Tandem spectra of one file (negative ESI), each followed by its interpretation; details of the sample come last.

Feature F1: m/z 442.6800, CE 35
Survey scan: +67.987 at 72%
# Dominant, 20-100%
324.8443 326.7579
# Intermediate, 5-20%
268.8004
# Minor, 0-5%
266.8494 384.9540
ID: Reads as inorganic or metal-containing ion. (p = 0.65). Retention time: 11.6 min.

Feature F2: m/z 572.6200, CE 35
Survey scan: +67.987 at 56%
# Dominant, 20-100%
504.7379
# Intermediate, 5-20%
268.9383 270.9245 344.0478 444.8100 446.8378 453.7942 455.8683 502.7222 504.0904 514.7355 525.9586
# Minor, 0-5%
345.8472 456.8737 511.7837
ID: Reads as inorganic or metal-containing ion. (p = 0.65). Retention time: 11.6 min.

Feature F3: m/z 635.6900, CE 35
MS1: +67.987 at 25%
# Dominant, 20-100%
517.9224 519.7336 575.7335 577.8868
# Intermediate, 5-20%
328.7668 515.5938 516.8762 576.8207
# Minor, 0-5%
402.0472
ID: Reads as inorganic or metal-containing ion. (p = 0.65). Retention time: 11.6 min.

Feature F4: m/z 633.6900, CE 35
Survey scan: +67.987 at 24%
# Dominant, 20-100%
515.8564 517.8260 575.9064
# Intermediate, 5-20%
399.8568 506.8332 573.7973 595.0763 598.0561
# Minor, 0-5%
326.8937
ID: Reads as inorganic or metal-containing ion. (p = 0.65). Retention time: 11.6 min.

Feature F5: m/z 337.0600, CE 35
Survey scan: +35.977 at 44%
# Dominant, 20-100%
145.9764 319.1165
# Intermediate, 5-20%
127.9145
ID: Reads as inorganic or metal-containing ion. (p = 0.65). Retention time: 11.8 min.

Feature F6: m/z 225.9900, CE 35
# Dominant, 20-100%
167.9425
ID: Reads as inorganic or metal-containing ion. (p = 0.65). Retention time: 12.0 min.

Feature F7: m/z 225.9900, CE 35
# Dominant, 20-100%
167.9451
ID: Reads as inorganic or metal-containing ion. (p = 0.65). Retention time: 12.0 min.

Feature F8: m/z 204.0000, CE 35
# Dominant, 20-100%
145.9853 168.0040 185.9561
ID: Reads as inorganic or metal-containing ion. (p = 0.65). Retention time: 12.1 min.

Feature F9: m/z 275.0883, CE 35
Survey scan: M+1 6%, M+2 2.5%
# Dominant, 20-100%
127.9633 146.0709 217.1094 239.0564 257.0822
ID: Ion formula probably C10H15N2O7-. Much of the strong signal is not assigned to this ion. Retention time: 12.7 min.

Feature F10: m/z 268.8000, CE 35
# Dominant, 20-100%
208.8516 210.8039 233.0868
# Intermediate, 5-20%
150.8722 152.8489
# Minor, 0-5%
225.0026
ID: Reads as inorganic or metal-containing ion. (p = 0.65). Retention time: 12.8 min.

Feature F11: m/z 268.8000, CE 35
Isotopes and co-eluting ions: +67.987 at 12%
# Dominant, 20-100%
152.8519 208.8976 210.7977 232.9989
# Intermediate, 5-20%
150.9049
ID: Reads as inorganic or metal-containing ion. (p = 0.65). Retention time: 12.8 min.

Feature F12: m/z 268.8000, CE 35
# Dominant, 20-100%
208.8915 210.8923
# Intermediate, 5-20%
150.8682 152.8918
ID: Reads as inorganic or metal-containing ion. (p = 0.65). Retention time: 14.4 min.

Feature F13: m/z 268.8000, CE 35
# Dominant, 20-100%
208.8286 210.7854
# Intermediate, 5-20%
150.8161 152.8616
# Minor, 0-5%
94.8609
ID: Reads as inorganic or metal-containing ion. (p = 0.65). Retention time: 14.5 min.

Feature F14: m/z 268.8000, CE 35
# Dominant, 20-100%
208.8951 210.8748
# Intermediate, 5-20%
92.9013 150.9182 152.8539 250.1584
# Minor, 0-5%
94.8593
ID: Reads as inorganic or metal-containing ion. (p = 0.65). Retention time: 14.8 min.

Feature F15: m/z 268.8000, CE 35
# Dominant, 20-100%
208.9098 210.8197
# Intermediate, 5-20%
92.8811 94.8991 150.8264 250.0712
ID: Reads as inorganic or metal-containing ion. (p = 0.65). Retention time: 14.9 min.

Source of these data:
Listed for the study as a whole: food metagenome, blank sample
MS platform: LTQ-FT (Thermo Fisher Scientific)
Sample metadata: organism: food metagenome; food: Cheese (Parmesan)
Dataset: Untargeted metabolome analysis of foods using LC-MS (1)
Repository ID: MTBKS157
